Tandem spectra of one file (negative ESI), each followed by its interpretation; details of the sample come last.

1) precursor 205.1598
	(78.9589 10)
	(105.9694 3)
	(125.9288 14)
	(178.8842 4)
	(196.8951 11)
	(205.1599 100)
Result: Ion formula probably C14H21O-. This spectrum alone may not be enough to confirm it. Eluted at 14.5 min. CE 40.

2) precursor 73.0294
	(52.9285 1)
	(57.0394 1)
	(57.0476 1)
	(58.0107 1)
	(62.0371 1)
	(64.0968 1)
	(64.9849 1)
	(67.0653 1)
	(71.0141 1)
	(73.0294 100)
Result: Ion formula probably C3H5O2-. Eluted at 13.9 min. CE 40.

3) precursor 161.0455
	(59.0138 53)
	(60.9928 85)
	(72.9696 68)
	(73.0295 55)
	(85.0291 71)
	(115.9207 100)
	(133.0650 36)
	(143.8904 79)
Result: Composition C6H9O5-; not identified further. Eluted at 14.8 min. CE 40.

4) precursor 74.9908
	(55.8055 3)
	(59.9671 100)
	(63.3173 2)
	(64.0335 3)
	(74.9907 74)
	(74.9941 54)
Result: Tentatively Thioacetic acid, CC(=O)S (C2H4OS, [M-H]-). This scan alone may not settle the call. Estimated probability 0.69. The spectrum may be mixed. Eluted at 14.6 min. CE 40.
Ranked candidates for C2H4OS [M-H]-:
Thioacetic acid, CC(=O)S: 0.69
something else: 0.31

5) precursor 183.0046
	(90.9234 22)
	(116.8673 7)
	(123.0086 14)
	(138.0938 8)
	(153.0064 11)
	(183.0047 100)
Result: Ion formula probably C6H3N2O5-. The spectrum may be mixed. Eluted at 14.9 min. CE 40.

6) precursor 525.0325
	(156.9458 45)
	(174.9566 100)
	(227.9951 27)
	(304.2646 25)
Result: Reads as inorganic or metal-containing ion. Estimated probability 0.65. Eluted at 14.1 min. CE 40.

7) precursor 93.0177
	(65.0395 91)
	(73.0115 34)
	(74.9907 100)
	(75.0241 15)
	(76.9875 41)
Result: Losses from the precursor: HF to 73.0115. The spectrum may be mixed. Eluted at 13.8 min. CE 40.

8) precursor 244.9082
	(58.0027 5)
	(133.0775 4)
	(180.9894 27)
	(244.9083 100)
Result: Ion formula probably C8Cl3N2O-. Eluted at 13.9 min. CE 40.

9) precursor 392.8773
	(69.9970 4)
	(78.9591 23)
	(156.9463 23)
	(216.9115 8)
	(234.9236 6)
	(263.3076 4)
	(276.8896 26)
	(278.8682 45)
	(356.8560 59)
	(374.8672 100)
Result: Reads as inorganic or metal-containing ion. Estimated probability 0.80. Eluted at 13.8 min. CE 40.

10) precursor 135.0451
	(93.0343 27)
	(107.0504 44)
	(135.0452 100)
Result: Ion C8H7O2-, likely [M-H]- of C8H8O2; structure open. Estimated probability 0.85. The spectrum may be mixed. Eluted at 14.0 min. CE 40.
Ranked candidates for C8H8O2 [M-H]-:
Phenylacetic acid, O=C(O)Cc1ccccc1: 0.12
2'-Hydroxyacetophenone, CC(=O)c1ccccc1O: 0.09
2-Hydroxyacetophenone, O=C(CO)c1ccccc1: 0.05
4-Hydroxyphenylacetaldehyde, O=CCc1ccc(O)cc1: 0.04
Benzyl formate, O=COCc1ccccc1: 0.03
something else: 0.67
Peaks:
93.0343 C6H5O- loss of C2H2O
107.0504 C7H7O- loss of CO
135.0452 C8H7O2- precursor

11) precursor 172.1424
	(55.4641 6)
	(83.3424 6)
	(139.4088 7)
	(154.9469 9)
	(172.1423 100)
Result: Composition C10H19O2-; not identified further. The selected precursor is its M+1 isotope peak. Eluted at 14.4 min. CE 40.

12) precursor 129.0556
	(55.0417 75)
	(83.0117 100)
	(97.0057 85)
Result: Ion formula probably C6H9O3-. The spectrum may be mixed. Eluted at 15.0 min. CE 40.

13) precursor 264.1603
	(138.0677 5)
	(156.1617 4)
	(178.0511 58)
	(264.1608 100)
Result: Ion formula probably C15H22NO3-. Estimated probability 0.61. Eluted at 14.6 min. CE 40.
Peaks:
178.0511 C9H8NO3- loss of C6H14
264.1608 C15H22NO3- precursor

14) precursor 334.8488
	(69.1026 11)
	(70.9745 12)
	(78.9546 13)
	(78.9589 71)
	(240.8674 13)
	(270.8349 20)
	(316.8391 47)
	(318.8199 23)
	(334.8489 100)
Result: Reads as inorganic or metal-containing ion. Estimated probability 0.65. Eluted at 13.9 min. CE 40.

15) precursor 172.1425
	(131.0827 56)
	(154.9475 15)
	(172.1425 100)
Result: Composition C10H19O2-; not identified further. The selected precursor is its M+1 isotope peak. Eluted at 14.1 min. CE 40.

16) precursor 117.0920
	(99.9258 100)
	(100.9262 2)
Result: Ion formula probably C6H13O2-. The spectrum may be mixed. Eluted at 14.1 min. CE 40.

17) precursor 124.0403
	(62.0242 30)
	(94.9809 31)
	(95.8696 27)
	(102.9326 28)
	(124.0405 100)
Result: Ion formula probably C6H6NO2-. The spectrum may be mixed. Eluted at 14.3 min. CE 40.

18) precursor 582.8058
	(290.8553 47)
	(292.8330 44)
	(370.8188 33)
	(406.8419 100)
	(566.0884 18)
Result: Reads as inorganic or metal-containing ion. Estimated probability 0.80. Eluted at 14.3 min. CE 40.

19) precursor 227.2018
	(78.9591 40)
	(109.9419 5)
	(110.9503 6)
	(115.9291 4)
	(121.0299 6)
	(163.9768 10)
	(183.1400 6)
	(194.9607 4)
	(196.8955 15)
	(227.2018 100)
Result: Ion formula probably C14H27O2-. Eluted at 14.8 min. CE 40.

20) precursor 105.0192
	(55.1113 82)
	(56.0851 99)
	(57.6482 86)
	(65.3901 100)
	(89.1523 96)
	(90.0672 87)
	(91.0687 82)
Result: Ion formula probably C3H5O4-. Another ion of the same compound would help confirm this. Much of the strong signal is not assigned to this ion. The spectrum may be mixed. Eluted at 14.8 min. CE 40.

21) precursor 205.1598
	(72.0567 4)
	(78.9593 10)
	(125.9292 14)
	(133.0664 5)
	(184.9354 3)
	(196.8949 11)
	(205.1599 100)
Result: Ion C14H21O-, likely [M-H]- of C14H22O; structure open. Eluted at 13.9 min. CE 40.

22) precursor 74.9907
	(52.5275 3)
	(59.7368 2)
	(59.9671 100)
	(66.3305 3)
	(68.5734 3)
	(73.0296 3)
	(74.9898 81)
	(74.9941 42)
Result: Ion C2H3OS-, likely [M-H]- of C2H4OS; structure open. Estimated probability 0.88. The spectrum may be mixed. Eluted at 13.9 min. CE 40.
Ranked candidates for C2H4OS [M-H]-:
Thioacetic acid, CC(=O)S: 0.43
something else: 0.57

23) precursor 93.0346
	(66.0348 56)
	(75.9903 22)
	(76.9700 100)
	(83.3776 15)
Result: Ion formula probably C6H5O-. Much of the strong signal is not assigned to this ion. Eluted at 14.9 min. CE 40.

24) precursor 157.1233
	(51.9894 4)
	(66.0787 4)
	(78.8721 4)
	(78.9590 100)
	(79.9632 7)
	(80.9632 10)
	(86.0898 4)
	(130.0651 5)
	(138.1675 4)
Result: Ion formula probably C9H17O2-. Much of the strong signal is not assigned to this ion. The spectrum may be mixed. Eluted at 14.4 min. CE 40.

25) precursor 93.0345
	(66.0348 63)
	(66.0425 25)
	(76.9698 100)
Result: Ion formula probably C6H5O-. May be an in-source fragment. Much of the strong signal is not assigned to this ion. Eluted at 14.0 min. CE 40.

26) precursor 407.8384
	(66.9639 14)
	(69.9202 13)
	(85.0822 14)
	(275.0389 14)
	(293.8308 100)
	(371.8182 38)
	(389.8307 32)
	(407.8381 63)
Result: Reads as inorganic or metal-containing ion. Estimated probability 0.80. Eluted at 14.9 min. CE 40.

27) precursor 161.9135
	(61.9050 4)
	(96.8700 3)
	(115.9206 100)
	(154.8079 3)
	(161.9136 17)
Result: Reads as inorganic or metal-containing ion. Estimated probability 0.65. Eluted at 14.8 min. CE 40.

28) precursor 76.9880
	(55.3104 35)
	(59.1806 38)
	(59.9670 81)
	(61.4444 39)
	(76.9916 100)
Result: Ion formula probably C2H3OS-. The selected precursor is its M+2 isotope peak. Eluted at 14.2 min. CE 40.

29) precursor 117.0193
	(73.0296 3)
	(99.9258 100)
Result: Ion formula probably C4H5O4-. The spectrum may be mixed. Eluted at 14.3 min. CE 40.

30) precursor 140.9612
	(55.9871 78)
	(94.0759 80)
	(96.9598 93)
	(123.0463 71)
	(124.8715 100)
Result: Reads as inorganic or metal-containing ion. Estimated probability 0.65. Eluted at 14.3 min. CE 40.

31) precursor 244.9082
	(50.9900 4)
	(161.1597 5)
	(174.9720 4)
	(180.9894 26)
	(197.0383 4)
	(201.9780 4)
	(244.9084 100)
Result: Ion formula probably C8Cl3N2O-. Eluted at 15.0 min. CE 40.

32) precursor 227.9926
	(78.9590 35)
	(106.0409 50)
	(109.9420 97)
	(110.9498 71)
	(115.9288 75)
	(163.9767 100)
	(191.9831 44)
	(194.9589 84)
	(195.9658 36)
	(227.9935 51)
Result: Reads as inorganic or metal-containing ion. Estimated probability 0.80. Eluted at 14.3 min. CE 40.

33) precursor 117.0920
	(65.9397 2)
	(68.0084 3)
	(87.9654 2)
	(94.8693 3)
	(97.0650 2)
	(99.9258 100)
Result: Ion formula probably C6H13O2-. This scan alone may not settle the call. The spectrum may be mixed. Eluted at 14.3 min. CE 40.

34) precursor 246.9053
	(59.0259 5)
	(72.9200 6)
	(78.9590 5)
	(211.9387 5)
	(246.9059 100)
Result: Reads as inorganic or metal-containing ion. Estimated probability 0.65. Eluted at 14.4 min. CE 40.

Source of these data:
Acquired on: Thermo Q Exactive HF-X Orbitrap
Study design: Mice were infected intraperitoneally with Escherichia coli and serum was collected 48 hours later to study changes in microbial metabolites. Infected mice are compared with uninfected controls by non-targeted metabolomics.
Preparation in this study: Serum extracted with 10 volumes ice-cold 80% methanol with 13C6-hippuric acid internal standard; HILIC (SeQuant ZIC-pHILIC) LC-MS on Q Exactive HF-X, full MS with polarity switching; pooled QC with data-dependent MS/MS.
Method: negative ion data-dependent MS/MS
Run type: pooled QC
This injection: chromatography: HILIC; SeQuant ZIC- pHILIC (150 x 2.1mm,5um); material: Blood (serum)
Project: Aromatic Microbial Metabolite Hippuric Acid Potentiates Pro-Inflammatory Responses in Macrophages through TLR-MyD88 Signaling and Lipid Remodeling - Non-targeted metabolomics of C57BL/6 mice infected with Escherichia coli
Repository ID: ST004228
